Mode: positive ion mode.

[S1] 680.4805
* 607.392 [100] C38H56O4P+
* 663.445 [75]
* 551.326 [62] C34H48O4P+
* 392.365 [20]
* 167.071 [19]
* 461.840 [18]
* 519.742 [18]
* 319.306 [17]
* 88.915 [17]
Best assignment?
Ion formula probably C42H67NO4P+. Likely class: Organic phosphoric acids and derivatives. A better scan would help confirm this. Confidence 0.89.

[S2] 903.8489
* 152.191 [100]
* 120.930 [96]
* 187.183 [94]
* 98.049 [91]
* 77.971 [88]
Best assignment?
The ion is C57H111N2O5+. Another ion of the same compound would help confirm this. Some main peaks are unassigned, so the spectrum may be mixed.

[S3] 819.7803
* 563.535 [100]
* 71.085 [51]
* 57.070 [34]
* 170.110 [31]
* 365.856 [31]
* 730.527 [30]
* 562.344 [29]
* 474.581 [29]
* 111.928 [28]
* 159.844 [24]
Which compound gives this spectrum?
Ion formula probably C53H103O5+.

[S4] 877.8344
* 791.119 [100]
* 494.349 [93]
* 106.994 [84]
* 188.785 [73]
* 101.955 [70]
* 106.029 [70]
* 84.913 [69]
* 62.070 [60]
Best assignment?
Ion formula probably C55H109N2O5+. Another ion of the same compound would help confirm this. Some main peaks are unassigned, so the spectrum may be mixed.

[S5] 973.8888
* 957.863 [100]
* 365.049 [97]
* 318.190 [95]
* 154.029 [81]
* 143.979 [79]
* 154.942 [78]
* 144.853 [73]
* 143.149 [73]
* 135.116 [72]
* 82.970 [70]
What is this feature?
Ion formula probably C61H117N2O6+. Another ion of the same compound would help confirm this.

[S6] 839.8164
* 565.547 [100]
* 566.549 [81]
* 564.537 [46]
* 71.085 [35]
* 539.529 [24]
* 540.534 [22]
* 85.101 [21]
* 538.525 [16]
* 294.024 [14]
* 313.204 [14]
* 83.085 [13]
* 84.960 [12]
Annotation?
Ion formula probably C52H107N2O5+. Another ion of the same compound would help confirm this.

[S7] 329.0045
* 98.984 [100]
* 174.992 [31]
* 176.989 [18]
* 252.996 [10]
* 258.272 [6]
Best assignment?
Ion formula probably C9H19Cl3O4P+. The selected precursor is its M+2 isotope peak.

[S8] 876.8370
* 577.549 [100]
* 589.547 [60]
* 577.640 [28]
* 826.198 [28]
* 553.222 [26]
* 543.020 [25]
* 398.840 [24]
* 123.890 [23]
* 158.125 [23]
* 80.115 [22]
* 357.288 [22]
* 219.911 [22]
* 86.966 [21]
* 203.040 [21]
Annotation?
Ion formula probably C56H110NO5+. Some main peaks are unassigned, so the spectrum may be mixed.

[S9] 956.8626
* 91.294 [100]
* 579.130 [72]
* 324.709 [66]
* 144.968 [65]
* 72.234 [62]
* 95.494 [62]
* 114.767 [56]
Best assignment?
Ion formula probably C61H114NO6+. Some main peaks are unassigned, so the spectrum may be mixed.

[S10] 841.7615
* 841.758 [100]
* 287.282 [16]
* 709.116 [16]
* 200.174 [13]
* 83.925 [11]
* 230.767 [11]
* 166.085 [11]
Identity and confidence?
The ion is C53H102NaO5+. Another ion of the same compound would help confirm this.

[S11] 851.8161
* 59.061 [100] C2H7N2+
* 524.802 [11]
* 712.231 [10]
* 302.212 [9] C19H28NO2+
* 843.349 [9]
* 346.251 [9]
* 237.727 [9]
* 181.836 [8]
* 170.217 [8]
* 77.076 [8]
* 150.026 [8]
* 357.680 [8]
Best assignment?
Ion formula probably C53H107N2O5+. Another ion of the same compound would help confirm this. Confidence 0.81.

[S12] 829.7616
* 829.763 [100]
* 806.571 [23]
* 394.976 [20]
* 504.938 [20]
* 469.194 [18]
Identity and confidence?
Ion formula probably C52H102NaO5+. Another ion of the same compound would help confirm this.

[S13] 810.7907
* 537.524 [100] C35H69O3+
* 71.085 [30] C5H11+
* 57.070 [24] C4H9+
* 551.500 [24]
* 85.101 [20] C6H13+
* 57.034 [12] C3H5O+
* 687.446 [7]
* 99.117 [6] C7H15+
* 64.890 [5]
* 92.106 [5]
* 68.054 [5]
What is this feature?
Ion formula probably C51H104NO5+.

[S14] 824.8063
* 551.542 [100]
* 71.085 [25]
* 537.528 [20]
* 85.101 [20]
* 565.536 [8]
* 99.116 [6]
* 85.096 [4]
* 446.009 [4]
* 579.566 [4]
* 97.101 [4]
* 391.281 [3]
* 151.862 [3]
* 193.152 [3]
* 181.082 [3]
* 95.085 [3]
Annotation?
The ion is C52H106NO5+.

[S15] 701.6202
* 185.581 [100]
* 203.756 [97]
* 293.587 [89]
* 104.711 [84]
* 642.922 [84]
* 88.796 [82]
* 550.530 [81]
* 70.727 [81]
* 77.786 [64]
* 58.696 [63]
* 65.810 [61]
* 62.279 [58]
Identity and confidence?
Ion formula probably C47H82NaO2+. Another ion of the same compound would help confirm this. Some main peaks are unassigned, so the spectrum may be mixed.

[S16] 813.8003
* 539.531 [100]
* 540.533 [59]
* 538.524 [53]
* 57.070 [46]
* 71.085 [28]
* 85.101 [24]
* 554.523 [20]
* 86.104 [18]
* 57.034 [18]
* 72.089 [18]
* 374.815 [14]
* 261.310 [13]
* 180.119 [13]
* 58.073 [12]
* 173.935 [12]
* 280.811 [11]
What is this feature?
No confident formula. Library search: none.

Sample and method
Species: Homo sapiens
MS platform: Thermo Q Exactive Orbitrap
Sample metadata: strain: CWR22res; genotype: THEM6 overexpression; extract: butanol-methanol 1:1; material: prostate cancer cells; chromatography: Reversed phase; Acquity CSH C18 (100 x 2.1mm, 1.7um); condition: CWR22res_T6_OE
Project: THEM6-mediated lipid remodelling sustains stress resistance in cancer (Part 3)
